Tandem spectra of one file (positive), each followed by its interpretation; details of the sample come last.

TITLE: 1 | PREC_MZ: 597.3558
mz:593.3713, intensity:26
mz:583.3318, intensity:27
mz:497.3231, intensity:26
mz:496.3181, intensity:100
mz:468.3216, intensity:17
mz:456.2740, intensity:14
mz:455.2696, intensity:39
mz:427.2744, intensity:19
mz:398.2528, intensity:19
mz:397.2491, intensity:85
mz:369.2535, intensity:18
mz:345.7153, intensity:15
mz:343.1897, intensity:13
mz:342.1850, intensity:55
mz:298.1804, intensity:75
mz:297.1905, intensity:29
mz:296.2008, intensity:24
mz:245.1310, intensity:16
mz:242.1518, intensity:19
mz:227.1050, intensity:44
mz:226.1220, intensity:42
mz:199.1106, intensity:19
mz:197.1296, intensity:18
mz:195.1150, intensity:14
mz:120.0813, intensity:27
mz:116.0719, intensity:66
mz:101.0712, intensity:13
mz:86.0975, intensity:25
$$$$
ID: By mass alone: 120.0813 C8H10N+, 101.0712 C4H9N2O+. It comes off at 4.7 min.

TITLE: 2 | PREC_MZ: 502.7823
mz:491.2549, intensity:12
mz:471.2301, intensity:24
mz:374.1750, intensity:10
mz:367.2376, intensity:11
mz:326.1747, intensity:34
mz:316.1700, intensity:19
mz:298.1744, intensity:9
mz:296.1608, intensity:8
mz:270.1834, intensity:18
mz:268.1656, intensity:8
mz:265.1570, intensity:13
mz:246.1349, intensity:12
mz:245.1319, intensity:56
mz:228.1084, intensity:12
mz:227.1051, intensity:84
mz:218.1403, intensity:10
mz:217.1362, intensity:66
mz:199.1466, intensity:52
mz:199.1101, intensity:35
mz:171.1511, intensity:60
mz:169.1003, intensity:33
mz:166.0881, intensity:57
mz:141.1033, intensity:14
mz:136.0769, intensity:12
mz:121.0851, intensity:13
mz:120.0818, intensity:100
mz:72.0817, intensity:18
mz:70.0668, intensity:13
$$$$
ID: By mass alone: 169.1003 C13H13+, 72.0817 C4H10N+. It comes off at 4.8 min.

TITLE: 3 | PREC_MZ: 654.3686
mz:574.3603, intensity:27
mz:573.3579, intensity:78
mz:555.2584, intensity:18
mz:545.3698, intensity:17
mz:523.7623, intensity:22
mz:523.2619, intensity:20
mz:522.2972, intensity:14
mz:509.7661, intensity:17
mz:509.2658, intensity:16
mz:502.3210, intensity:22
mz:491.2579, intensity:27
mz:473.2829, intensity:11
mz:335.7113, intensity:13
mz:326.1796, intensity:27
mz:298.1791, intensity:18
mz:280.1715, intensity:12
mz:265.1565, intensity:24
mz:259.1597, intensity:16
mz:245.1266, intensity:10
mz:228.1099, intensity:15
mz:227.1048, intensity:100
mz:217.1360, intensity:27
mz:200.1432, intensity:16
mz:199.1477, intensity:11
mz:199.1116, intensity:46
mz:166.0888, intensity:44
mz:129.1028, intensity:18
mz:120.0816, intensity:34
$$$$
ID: By mass alone: 129.1028 C6H13N2O+, 120.0816 C8H10N+. It comes off at 4.8 min.

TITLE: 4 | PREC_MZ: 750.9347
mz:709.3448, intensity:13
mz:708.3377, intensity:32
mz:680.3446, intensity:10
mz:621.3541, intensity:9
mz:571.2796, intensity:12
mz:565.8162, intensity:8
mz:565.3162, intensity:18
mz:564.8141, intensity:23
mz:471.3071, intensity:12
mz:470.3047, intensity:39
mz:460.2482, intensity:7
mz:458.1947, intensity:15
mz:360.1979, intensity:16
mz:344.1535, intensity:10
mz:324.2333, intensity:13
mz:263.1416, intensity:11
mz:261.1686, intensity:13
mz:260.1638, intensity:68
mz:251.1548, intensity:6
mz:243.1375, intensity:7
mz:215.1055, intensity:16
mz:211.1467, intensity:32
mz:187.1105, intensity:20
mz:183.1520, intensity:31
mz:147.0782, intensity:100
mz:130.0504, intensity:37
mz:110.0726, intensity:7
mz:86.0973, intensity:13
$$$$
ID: By mass alone: 130.0504 C5H8NO3+, 86.0973 C5H12N+. It comes off at 4.9 min.

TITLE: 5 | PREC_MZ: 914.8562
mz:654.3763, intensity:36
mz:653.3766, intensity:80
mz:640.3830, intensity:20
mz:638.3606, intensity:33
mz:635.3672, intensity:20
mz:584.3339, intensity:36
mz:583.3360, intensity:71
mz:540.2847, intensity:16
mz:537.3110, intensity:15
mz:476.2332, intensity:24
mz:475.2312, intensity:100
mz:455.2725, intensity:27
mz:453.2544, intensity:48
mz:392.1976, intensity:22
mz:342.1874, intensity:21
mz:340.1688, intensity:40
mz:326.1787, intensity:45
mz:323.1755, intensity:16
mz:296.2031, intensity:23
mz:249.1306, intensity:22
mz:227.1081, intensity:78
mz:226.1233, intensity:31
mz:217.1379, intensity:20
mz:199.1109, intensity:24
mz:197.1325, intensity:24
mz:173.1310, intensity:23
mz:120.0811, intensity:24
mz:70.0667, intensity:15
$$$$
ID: By mass alone: 120.0811 C8H10N+. It comes off at 5.2 min.

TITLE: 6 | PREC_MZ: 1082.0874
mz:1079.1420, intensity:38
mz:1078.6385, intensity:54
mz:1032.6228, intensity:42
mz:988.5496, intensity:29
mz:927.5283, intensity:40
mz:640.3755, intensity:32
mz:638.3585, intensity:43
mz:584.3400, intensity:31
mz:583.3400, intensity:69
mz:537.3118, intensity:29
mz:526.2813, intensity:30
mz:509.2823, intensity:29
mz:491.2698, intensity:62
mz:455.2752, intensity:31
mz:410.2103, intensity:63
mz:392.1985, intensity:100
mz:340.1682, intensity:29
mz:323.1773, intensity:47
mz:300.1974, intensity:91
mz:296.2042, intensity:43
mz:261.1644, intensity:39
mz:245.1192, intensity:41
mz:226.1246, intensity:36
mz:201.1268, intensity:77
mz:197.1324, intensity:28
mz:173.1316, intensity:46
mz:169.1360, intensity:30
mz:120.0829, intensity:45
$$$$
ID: By mass alone: 173.1316 C13H17+. It comes off at 5.2 min.

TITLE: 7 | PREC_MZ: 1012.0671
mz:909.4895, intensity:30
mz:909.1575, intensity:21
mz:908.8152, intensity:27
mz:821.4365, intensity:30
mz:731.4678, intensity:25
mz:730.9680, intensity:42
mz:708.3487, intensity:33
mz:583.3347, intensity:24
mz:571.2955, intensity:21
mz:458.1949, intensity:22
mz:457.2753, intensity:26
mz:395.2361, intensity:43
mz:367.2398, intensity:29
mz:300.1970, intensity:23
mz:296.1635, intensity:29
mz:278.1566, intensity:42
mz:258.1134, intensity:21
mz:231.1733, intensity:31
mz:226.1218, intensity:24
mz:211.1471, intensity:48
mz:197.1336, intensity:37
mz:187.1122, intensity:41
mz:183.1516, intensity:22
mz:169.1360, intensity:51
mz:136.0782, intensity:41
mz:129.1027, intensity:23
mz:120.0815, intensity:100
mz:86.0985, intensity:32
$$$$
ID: By mass alone: 129.1027 C6H13N2O+, 120.0815 C8H10N+. It comes off at 5.5 min.

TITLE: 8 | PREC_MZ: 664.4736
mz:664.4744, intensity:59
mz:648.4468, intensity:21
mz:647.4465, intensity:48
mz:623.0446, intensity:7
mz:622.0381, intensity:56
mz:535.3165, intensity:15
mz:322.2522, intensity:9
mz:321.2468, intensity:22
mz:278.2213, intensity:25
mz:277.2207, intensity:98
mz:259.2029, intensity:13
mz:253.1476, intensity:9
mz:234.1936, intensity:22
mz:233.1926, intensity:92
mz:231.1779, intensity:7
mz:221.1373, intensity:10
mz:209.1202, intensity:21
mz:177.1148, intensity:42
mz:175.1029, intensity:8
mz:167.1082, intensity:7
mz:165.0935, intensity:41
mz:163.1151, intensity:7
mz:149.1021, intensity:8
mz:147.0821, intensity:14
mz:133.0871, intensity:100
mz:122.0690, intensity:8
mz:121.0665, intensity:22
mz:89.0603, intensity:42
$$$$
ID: Precursor loses NH3 to 647.4465. By mass alone: 89.0603 C4H9O2+. It comes off at 7.2 min.

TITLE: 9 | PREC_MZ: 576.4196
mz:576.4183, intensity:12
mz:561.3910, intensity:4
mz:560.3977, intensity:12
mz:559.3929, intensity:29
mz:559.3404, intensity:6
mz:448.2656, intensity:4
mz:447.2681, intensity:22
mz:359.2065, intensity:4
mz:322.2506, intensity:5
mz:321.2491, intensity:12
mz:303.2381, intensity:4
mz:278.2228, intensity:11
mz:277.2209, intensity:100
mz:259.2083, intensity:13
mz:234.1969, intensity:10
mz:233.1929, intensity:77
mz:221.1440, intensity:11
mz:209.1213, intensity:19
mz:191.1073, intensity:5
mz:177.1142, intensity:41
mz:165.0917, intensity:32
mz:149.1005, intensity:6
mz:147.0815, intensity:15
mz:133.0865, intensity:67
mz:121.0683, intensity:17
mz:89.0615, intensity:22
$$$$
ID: Precursor loses NH3 to 559.3929. By mass alone: 165.0917 C10H13O2+, 133.0865 C6H13O3+. It comes off at 7.2 min.

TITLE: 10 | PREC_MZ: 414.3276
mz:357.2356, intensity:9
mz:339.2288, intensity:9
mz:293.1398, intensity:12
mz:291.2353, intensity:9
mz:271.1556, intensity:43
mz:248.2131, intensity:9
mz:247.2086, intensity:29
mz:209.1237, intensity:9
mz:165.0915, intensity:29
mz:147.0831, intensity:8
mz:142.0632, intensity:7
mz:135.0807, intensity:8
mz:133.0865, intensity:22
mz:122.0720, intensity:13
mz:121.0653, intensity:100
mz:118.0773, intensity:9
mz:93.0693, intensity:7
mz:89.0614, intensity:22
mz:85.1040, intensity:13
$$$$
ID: By mass alone: 135.0807 C9H11O+, 133.0865 C6H13O3+, 121.0653 C8H9O+. It comes off at 7.7 min.

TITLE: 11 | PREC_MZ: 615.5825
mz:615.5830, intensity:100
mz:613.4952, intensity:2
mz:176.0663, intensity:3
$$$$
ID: Ion formula probably C38H76N2NaO2+. Another ion of the same compound would help confirm this. It comes off at 11.8 min.

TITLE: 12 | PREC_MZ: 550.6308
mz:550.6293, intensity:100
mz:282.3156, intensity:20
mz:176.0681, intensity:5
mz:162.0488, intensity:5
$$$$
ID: Ion formula probably C38H80N+. It comes off at 12.8 min.

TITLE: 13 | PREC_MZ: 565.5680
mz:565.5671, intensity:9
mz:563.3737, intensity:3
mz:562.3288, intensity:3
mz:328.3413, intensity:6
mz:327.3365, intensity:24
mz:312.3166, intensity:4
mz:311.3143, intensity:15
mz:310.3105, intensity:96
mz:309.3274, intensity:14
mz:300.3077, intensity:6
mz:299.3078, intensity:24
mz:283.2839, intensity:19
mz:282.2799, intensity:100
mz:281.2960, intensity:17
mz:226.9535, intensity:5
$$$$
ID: Main product ions: 310.3105 C20H40NO+, 282.2799 C18H36NO+. [M+H]+ of C36H72N2O2; a weak lead is N-[2-(hexadecanoylamino)ethyl]octadecanamide, CCCCCCCCCCCCCCCCCC(=O)NCCNC(=O)CCCCCCCCCCCCCCC or something close to it. Class: Fatty Acyls. It comes off at 13.1 min.
Ranked candidates for C36H72N2O2 [M+H]+: 0.58 N-[2-(hexadecanoylamino)ethyl]octadecanamide, CCCCCCCCCCCCCCCCCC(=O)NCCNC(=O)CCCCCCCCCCCCCCC | 0.42 none of these

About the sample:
Source given for the study: food fermentation metagenome
Instrument: maXis
Preparation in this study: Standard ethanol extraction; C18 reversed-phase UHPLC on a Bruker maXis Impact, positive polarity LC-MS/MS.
Study design: Untargeted metabolomics of a wide range of commercial cheeses from the Global FoodOmics project, extracted with ethanol. The design compares cheese types and styles, with blanks and standards as controls.
Sample: food category: Cheese_sheep_hard; material: pecorino cheese; extract: ethanol; method: C18 RP-UHPLC, positive, maXis Impact
Project: GFOP - Food - Plate7 cheese
Keywords: Global FoodOmics Food cheese untargeted
